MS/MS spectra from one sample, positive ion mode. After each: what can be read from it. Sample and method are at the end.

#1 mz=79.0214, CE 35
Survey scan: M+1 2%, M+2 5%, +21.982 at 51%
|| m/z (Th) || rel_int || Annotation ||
|| 50.4994 || 4 ||  ||
|| 51.1179 || 4 ||  ||
|| 51.5233 || 4 ||  ||
|| 51.7977 || 5 ||  ||
|| 61.0110 || 25 || C2H5S+ loss of H2O ||
|| 61.4171 || 4 ||  ||
|| 62.0187 || 9 ||  ||
|| 63.9981 || 100 ||  ||
|| 77.4153 || 4 ||  ||
|| 79.0216 || 80 || C2H7OS+ (precursor) ||
Best structure, with high confidence: Dimethyl sulfoxide, C[S+](C)[O-] (C2H6OS, [M+H]+). (p = 0.90). Retention 12.3 min.
Possible structures for C2H6OS [M+H]+ (probability): 90% Dimethyl sulfoxide, C[S+](C)[O-]; 10% none of these

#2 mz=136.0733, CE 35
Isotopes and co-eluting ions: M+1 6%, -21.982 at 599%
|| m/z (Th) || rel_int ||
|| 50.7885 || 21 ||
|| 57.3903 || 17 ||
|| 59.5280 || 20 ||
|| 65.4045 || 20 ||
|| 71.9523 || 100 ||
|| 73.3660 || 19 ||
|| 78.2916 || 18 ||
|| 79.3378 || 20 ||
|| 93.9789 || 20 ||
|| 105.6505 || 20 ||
Ion formula C6H11NNaO+; adduct and structure open. This ion alone may not settle the call. Some main peaks are unassigned, so the spectrum may be mixed. Retention 12.1 min.

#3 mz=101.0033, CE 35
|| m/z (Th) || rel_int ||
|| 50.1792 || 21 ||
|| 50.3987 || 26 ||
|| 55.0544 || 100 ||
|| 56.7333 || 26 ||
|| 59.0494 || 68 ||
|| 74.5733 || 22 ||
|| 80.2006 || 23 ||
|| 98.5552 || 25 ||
Ion formula C2H6NaOS+; adduct and structure open. This ion alone may not settle the call. Some main peaks are unassigned, so the spectrum may be mixed. The spectrum may be mixed. Retention 12.2 min.

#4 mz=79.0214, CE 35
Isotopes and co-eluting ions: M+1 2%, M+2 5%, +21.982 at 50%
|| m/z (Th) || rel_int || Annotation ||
|| 59.7646 || 4 ||  ||
|| 61.0110 || 17 || C2H5S+ loss of H2O ||
|| 62.0188 || 6 ||  ||
|| 63.9981 || 100 ||  ||
|| 65.1999 || 4 ||  ||
|| 75.4776 || 4 ||  ||
|| 79.0216 || 79 || C2H7OS+ (precursor) ||
Best structure, with high confidence: Dimethyl sulfoxide, C[S+](C)[O-] (C2H6OS, [M+H]+). (p = 0.90). Retention 12.2 min.
Possible structures for C2H6OS [M+H]+ (probability): 90% Dimethyl sulfoxide, C[S+](C)[O-]; 10% none of these

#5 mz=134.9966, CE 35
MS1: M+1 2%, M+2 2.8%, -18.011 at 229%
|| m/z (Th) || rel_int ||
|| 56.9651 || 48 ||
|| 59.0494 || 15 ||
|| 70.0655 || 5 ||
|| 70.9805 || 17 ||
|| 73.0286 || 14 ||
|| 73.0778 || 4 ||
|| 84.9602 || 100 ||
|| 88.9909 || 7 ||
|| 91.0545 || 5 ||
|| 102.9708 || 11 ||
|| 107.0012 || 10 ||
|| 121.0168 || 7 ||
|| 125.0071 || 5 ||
Probably not a sample metabolite as such: calcium adduct ion, CaC2H7O4+. (p = 0.78). Retention 12.1 min.

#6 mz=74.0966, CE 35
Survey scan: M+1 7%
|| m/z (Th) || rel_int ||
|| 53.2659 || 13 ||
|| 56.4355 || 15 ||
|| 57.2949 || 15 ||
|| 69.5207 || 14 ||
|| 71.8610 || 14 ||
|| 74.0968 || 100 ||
Tentative composition C4H12N+. This scan alone may not settle the call. Retention 12.2 min.

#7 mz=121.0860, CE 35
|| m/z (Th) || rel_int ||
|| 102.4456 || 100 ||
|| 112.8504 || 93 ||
Tentative composition C5H13O3+. This scan alone may not settle the call. Some main peaks are unassigned, so the spectrum may be mixed. The spectrum may be mixed. Retention 12.1 min.

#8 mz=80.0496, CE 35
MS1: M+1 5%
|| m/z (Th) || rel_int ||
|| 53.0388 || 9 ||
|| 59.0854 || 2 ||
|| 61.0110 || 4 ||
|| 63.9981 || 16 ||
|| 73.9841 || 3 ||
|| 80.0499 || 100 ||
Tentative composition C5H6N+. Retention 12.1 min.

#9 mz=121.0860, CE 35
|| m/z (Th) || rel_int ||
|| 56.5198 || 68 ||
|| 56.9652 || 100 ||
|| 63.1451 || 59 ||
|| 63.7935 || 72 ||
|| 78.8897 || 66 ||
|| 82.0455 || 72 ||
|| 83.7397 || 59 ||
Tentative composition C5H13O3+. Some main peaks are unassigned, so the spectrum may be mixed. The spectrum may be mixed. Retention 12.2 min.

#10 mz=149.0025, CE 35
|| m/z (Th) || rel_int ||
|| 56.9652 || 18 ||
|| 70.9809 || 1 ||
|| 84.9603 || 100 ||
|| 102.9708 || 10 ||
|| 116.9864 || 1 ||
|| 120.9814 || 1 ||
Likely inorganic or metal-containing ion. (p = 0.80) The spectrum may be mixed. Retention 12.3 min.

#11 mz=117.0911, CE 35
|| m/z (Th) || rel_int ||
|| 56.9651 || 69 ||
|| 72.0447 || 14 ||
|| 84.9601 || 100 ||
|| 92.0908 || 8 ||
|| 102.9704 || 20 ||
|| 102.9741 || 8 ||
Ion C6H13O2+, likely [M+H]+ of C6H12O2; structure open. Some main peaks are unassigned, so the spectrum may be mixed. The spectrum may be mixed. Retention 12.3 min.

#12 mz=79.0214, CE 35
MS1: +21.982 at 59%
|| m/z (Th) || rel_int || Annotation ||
|| 56.2282 || 3 ||  ||
|| 59.1365 || 3 ||  ||
|| 61.0110 || 21 || C2H5S+ loss of H2O ||
|| 62.0187 || 5 ||  ||
|| 63.4796 || 3 ||  ||
|| 63.9981 || 100 ||  ||
|| 64.1261 || 3 ||  ||
|| 67.0741 || 3 ||  ||
|| 68.8785 || 4 ||  ||
|| 73.3849 || 3 ||  ||
|| 79.0216 || 76 || C2H7OS+ (precursor) ||
Best structure, with high confidence: Dimethyl sulfoxide, C[S+](C)[O-] (C2H6OS, [M+H]+). (p = 0.90). Retention 12.1 min.
Possible structures for C2H6OS [M+H]+ (probability): 90% Dimethyl sulfoxide, C[S+](C)[O-]; 10% none of these

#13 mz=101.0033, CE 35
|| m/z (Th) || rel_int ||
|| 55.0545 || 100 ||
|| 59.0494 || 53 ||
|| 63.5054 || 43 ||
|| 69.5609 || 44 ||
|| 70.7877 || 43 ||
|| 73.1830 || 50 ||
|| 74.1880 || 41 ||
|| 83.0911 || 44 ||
Ion formula C2H6NaOS+; adduct and structure open. This ion alone may not settle the call. Some main peaks are unassigned, so the spectrum may be mixed. The spectrum may be mixed. Retention 12.3 min.

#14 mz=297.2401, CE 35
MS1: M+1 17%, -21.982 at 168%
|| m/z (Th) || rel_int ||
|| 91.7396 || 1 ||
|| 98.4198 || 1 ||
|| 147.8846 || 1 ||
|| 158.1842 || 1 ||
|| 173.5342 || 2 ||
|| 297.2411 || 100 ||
Ion formula C16H34NaO3+; adduct and structure open. This ion alone may not settle the call. Retention 12.3 min.

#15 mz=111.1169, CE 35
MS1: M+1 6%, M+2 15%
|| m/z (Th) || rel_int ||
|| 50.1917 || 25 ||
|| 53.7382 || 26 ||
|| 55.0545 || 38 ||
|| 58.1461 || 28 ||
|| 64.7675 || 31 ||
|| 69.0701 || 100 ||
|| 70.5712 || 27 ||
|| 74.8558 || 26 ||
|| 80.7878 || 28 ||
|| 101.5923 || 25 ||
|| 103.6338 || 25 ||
Ion formula C8H15+; adduct and structure open. Some main peaks are unassigned, so the spectrum may be mixed. Retention 12.3 min.

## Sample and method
Source: Vibrio cholerae
MS platform: Thermo Fusion Orbitrap
Material: bacterial cells
Method: rp pos
Strain: N16961 background
Sample: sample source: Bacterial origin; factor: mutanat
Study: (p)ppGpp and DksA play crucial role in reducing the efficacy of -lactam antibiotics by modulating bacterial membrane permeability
